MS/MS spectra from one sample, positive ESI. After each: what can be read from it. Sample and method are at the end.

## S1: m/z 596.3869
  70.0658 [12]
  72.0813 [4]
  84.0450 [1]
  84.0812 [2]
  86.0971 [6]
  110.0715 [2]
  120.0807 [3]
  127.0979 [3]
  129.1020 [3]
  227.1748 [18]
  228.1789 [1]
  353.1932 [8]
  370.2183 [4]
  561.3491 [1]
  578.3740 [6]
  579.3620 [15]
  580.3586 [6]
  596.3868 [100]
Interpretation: Low-mass fragments fit 127.0979 C5H11N4+, 120.0807 C8H10N+, 110.0715 C5H8N3+, 86.0971 C5H12N+, 84.0812 C5H10N+, 84.0450 C4H6NO+, 72.0813 C4H10N+, 70.0658 C4H8N+. Often a marker: 120.0807 (phenylalanine immonium), 86.0971 (leucine or isoleucine immonium), 70.0658 (proline immonium); isomers are possible. Elutes at 7.4 min.

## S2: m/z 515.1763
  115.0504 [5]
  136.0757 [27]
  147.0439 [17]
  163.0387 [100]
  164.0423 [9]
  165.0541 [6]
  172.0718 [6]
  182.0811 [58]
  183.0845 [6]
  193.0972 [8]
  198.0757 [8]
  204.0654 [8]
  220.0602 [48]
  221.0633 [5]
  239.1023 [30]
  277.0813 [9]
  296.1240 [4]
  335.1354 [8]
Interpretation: Low-mass fragments fit 172.0718 C6H10N3O3+, 136.0757 C8H10NO+, 115.0504 C4H7N2O2+. Often a marker: 136.0757 (tyrosine immonium); isomers are possible. Elutes at 7.5 min.

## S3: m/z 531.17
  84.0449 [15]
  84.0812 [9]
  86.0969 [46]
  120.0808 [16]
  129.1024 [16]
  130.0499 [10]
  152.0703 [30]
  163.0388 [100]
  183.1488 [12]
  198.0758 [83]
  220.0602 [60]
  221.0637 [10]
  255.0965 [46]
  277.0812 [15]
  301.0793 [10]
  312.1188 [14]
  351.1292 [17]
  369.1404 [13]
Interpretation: Low-mass fragments fit 130.0499 C5H8NO3+, 129.1024 C6H13N2O+, 120.0808 C8H10N+, 86.0969 C5H12N+, 84.0812 C5H10N+, 84.0449 C4H6NO+. Often a marker: 120.0808 (phenylalanine immonium), 86.0969 (leucine or isoleucine immonium); isomers are possible. Elutes at 6.9 min.

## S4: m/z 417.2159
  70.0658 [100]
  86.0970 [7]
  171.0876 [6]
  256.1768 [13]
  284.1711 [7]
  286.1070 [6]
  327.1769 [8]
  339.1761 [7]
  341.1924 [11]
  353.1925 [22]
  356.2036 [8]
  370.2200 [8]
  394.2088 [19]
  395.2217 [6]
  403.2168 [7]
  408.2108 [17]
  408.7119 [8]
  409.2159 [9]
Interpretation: Low-mass fragments fit 171.0876 C6H11N4O2+, 86.0970 C5H12N+, 70.0658 C4H8N+. Often a marker: 70.0658 (proline immonium); isomers are possible. Elutes at 7.5 min.

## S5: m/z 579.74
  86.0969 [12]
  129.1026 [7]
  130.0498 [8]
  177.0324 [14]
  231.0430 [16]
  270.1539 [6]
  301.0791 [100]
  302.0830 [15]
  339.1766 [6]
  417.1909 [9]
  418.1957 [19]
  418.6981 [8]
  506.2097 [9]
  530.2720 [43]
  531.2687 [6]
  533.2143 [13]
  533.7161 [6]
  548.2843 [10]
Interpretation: Low-mass fragments fit 130.0498 C5H8NO3+, 129.1026 C6H13N2O+, 86.0969 C5H12N+. Elutes at 7.2 min.

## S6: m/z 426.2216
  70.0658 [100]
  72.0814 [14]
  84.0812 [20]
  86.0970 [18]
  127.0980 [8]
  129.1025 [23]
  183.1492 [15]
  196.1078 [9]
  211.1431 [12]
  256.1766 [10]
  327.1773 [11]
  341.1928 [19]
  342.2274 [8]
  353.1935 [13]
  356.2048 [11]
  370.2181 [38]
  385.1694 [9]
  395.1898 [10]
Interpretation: Low-mass fragments fit 129.1025 C6H13N2O+, 127.0980 C5H11N4+, 86.0970 C5H12N+, 84.0812 C5H10N+, 72.0814 C4H10N+, 70.0658 C4H8N+. Often a marker: 86.0970 (leucine or isoleucine immonium), 84.0812 (lysine or pipecolate immonium), 70.0658 (proline immonium); isomers are possible. Elutes at 7.3 min.

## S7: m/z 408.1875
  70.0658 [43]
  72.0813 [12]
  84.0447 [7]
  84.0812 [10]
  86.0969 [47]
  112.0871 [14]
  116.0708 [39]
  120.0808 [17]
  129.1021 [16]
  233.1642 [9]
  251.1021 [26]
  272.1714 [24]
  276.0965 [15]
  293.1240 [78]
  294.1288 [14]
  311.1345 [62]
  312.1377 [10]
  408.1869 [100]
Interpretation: Low-mass fragments fit 120.0808 C8H10N+, 116.0708 C5H10NO2+, 112.0871 C5H10N3+, 86.0969 C5H12N+, 84.0812 C5H10N+, 84.0447 C4H6NO+, 72.0813 C4H10N+, 70.0658 C4H8N+. Often a marker: 120.0808 (phenylalanine immonium), 86.0969 (leucine or isoleucine immonium), 70.0658 (proline immonium); isomers are possible. Elutes at 6.8 min.

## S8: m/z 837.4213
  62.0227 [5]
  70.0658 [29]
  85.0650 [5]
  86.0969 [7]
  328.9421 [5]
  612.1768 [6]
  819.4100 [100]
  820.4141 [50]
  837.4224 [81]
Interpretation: Low-mass fragments fit 86.0969 C5H12N+, 85.0650 C5H9O+, 70.0658 C4H8N+. Often a marker: 70.0658 (proline immonium); isomers are possible. Elutes at 7.1 min.

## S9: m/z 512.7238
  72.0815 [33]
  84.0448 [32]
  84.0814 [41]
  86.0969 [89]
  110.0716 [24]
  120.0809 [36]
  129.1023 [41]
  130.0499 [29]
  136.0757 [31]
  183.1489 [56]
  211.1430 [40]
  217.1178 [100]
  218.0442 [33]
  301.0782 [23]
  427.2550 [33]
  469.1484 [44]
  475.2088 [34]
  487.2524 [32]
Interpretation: Low-mass fragments fit 136.0757 C8H10NO+, 130.0499 C5H8NO3+, 129.1023 C6H13N2O+, 120.0809 C8H10N+, 110.0716 C5H8N3+, 86.0969 C5H12N+, 84.0814 C5H10N+, 84.0448 C4H6NO+, 72.0815 C4H10N+. Often a marker: 136.0757 (tyrosine immonium), 120.0809 (phenylalanine immonium), 110.0716 (histidine immonium); isomers are possible. Elutes at 7.1 min.

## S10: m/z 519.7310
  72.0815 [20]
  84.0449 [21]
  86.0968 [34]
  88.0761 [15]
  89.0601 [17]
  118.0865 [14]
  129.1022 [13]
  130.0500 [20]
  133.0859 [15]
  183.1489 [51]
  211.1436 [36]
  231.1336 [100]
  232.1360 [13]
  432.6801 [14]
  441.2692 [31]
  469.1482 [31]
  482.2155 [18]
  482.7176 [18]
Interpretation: Low-mass fragments fit 133.0859 C6H13O3+, 130.0500 C5H8NO3+, 129.1022 C6H13N2O+, 118.0865 C5H12NO2+, 89.0601 C4H9O2+, 88.0761 C4H10NO+, 86.0968 C5H12N+, 84.0449 C4H6NO+, 72.0815 C4H10N+. Often a marker: 89.0601 (polyethylene glycol unit), 86.0968 (leucine or isoleucine immonium), 84.0449 (glutamate or glutamine fragment); isomers are possible. Elutes at 7.4 min.

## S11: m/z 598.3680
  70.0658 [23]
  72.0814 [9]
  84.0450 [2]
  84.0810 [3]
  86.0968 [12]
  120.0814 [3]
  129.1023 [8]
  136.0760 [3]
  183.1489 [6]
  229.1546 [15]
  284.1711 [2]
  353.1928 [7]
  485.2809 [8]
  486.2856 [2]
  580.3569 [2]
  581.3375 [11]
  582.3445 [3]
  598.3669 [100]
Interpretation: Low-mass fragments fit 136.0760 C8H10NO+, 129.1023 C6H13N2O+, 120.0814 C8H10N+, 86.0968 C5H12N+, 84.0810 C5H10N+, 84.0450 C4H6NO+, 72.0814 C4H10N+, 70.0658 C4H8N+. Often a marker: 86.0968 (leucine or isoleucine immonium), 70.0658 (proline immonium); isomers are possible. Elutes at 6.9 min.

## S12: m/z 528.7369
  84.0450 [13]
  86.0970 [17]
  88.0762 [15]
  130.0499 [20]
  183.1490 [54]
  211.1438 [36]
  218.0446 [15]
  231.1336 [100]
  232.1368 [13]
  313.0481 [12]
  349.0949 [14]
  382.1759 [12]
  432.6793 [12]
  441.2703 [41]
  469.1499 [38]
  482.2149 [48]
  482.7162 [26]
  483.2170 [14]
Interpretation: Low-mass fragments fit 130.0499 C5H8NO3+, 88.0762 C4H10NO+, 86.0970 C5H12N+, 84.0450 C4H6NO+. Often a marker: 86.0970 (leucine or isoleucine immonium); isomers are possible. Elutes at 7.4 min.

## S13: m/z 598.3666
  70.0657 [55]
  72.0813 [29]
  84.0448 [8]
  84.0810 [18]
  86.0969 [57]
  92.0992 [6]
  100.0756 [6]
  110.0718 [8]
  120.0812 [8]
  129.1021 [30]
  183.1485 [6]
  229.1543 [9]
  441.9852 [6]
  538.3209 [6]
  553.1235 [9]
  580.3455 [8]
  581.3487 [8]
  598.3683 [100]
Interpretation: Low-mass fragments fit 129.1021 C6H13N2O+, 120.0812 C8H10N+, 110.0718 C5H8N3+, 100.0756 C5H10NO+, 86.0969 C5H12N+, 84.0810 C5H10N+, 84.0448 C4H6NO+, 72.0813 C4H10N+, 70.0657 C4H8N+. Often a marker: 86.0969 (leucine or isoleucine immonium), 84.0810 (lysine or pipecolate immonium), 70.0657 (proline immonium); isomers are possible. Elutes at 7.3 min.

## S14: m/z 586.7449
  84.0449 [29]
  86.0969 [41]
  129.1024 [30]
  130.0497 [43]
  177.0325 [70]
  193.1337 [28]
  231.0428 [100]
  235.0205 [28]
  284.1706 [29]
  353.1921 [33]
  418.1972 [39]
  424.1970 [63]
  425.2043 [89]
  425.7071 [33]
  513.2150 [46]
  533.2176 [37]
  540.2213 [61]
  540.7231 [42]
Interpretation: Low-mass fragments fit 130.0497 C5H8NO3+, 129.1024 C6H13N2O+, 86.0969 C5H12N+, 84.0449 C4H6NO+. Often a marker: 86.0969 (leucine or isoleucine immonium), 84.0449 (glutamate or glutamine fragment); isomers are possible. Elutes at 7.2 min.

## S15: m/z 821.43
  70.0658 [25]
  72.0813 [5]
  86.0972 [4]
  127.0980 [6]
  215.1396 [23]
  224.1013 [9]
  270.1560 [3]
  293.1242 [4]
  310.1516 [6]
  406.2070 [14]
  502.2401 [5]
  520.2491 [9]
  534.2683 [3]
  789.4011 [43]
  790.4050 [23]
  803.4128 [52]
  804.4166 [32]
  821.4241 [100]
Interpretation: Low-mass fragments fit 127.0980 C5H11N4+, 86.0972 C5H12N+, 72.0813 C4H10N+, 70.0658 C4H8N+. Often a marker: 70.0658 (proline immonium); isomers are possible. Elutes at 7.4 min.

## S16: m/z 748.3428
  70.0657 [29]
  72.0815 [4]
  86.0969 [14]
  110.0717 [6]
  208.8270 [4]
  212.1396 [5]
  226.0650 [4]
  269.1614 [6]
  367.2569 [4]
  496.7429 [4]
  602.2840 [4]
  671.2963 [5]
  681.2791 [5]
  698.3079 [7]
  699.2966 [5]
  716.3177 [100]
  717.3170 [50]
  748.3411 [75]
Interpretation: Low-mass fragments fit 110.0717 C5H8N3+, 86.0969 C5H12N+, 70.0657 C4H8N+. Often a marker: 70.0657 (proline immonium); isomers are possible. Elutes at 7.4 min.

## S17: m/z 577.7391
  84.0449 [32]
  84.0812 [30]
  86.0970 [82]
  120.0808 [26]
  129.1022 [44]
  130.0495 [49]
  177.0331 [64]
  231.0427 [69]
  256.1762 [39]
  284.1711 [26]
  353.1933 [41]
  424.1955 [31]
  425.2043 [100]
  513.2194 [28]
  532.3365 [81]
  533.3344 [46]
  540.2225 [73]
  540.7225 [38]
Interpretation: Low-mass fragments fit 129.1022 C6H13N2O+, 120.0808 C8H10N+, 86.0970 C5H12N+, 84.0812 C5H10N+, 84.0449 C4H6NO+. Often a marker: 120.0808 (phenylalanine immonium), 86.0970 (leucine or isoleucine immonium), 84.0812 (lysine or pipecolate immonium); isomers are possible. Elutes at 7.4 min.

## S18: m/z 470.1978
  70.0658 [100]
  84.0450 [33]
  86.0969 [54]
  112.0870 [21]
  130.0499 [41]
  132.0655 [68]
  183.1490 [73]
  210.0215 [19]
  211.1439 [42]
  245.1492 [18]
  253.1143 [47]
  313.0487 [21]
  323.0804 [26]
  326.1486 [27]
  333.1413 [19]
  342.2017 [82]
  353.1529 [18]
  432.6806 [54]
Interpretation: Low-mass fragments fit 132.0655 C5H10NO3+, 130.0499 C5H8NO3+, 112.0870 C5H10N3+, 86.0969 C5H12N+, 84.0450 C4H6NO+, 70.0658 C4H8N+. Often a marker: 86.0969 (leucine or isoleucine immonium), 84.0450 (glutamate or glutamine fragment), 70.0658 (proline immonium); isomers are possible. Elutes at 6.9 min.

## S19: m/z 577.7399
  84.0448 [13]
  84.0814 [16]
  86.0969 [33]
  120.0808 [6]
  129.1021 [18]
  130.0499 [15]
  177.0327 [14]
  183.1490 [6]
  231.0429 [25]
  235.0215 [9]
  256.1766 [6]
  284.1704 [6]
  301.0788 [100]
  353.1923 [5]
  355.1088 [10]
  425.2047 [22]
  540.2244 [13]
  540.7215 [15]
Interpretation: Low-mass fragments fit 130.0499 C5H8NO3+, 120.0808 C8H10N+, 86.0969 C5H12N+, 84.0814 C5H10N+, 84.0448 C4H6NO+. Often a marker: 86.0969 (leucine or isoleucine immonium), 84.0814 (lysine or pipecolate immonium); isomers are possible. Elutes at 7.2 min.

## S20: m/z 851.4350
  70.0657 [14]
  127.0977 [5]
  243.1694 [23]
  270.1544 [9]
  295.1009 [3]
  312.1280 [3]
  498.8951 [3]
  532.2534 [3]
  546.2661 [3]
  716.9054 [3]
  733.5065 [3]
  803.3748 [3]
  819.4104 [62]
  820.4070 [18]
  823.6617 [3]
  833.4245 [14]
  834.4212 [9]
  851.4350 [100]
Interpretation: Low-mass fragments fit 127.0977 C5H11N4+, 70.0657 C4H8N+. Often a marker: 70.0657 (proline immonium); isomers are possible. Elutes at 7.5 min.

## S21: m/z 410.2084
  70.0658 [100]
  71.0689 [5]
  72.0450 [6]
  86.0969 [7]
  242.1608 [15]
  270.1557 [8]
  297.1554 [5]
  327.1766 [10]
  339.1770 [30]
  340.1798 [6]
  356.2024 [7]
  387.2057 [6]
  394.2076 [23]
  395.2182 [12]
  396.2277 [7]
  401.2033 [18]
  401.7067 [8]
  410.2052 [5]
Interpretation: Low-mass fragments fit 86.0969 C5H12N+, 72.0450 C3H6NO+, 70.0658 C4H8N+. Often a marker: 70.0658 (proline immonium); isomers are possible. Elutes at 7.4 min.

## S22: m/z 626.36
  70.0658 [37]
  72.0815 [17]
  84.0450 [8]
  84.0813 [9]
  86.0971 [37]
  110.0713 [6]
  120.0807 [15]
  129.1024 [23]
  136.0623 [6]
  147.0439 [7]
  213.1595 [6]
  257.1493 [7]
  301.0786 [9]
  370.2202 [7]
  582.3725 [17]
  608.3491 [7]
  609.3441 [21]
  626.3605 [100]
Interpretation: Low-mass fragments fit 136.0623 C5H6N5+, 129.1024 C6H13N2O+, 120.0807 C8H10N+, 110.0713 C5H8N3+, 86.0971 C5H12N+, 84.0813 C5H10N+, 84.0450 C4H6NO+, 72.0815 C4H10N+, 70.0658 C4H8N+. Often a marker: 136.0623 (protonated adenine), 120.0807 (phenylalanine immonium), 110.0713 (histidine immonium); isomers are possible. Elutes at 7.1 min.

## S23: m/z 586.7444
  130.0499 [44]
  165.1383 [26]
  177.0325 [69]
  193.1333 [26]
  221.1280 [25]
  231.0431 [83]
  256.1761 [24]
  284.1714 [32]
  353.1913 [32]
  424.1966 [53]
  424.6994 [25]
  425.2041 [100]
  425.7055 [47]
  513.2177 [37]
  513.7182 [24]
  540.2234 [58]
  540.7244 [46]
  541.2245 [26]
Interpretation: Low-mass fragments fit 130.0499 C5H8NO3+. Elutes at 7.6 min.

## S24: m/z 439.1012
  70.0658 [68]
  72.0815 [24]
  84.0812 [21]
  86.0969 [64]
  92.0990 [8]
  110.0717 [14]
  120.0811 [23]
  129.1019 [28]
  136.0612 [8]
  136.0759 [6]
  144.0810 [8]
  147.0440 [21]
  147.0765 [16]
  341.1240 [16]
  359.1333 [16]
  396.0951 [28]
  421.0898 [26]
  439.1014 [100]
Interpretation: Low-mass fragments fit 147.0765 C5H11N2O3+, 144.0810 C10H10N+, 136.0759 C8H10NO+, 120.0811 C8H10N+, 110.0717 C5H8N3+, 86.0969 C5H12N+, 84.0812 C5H10N+, 72.0815 C4H10N+, 70.0658 C4H8N+. Often a marker: 120.0811 (phenylalanine immonium), 110.0717 (histidine immonium), 86.0969 (leucine or isoleucine immonium); isomers are possible. Elutes at 7.0 min.

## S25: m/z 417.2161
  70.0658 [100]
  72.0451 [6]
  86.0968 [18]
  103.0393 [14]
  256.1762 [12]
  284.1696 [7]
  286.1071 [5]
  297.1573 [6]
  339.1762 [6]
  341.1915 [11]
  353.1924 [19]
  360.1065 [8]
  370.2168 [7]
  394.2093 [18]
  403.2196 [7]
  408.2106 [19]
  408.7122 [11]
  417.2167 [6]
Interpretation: Low-mass fragments fit 103.0393 C4H7O3+, 86.0968 C5H12N+, 72.0451 C3H6NO+, 70.0658 C4H8N+. Often a marker: 86.0968 (leucine or isoleucine immonium), 70.0658 (proline immonium); isomers are possible. Elutes at 7.3 min.

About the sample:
Sample origin: Theonella swinhoei
Acquired on: Q Exactive
Preparation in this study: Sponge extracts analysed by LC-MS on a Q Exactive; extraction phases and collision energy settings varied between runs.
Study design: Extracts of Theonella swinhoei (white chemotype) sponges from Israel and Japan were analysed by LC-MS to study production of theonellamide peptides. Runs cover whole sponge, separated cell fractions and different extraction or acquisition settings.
This injection: material: sponge tissue
Dataset: Theonella swinhoei (white chemotype)
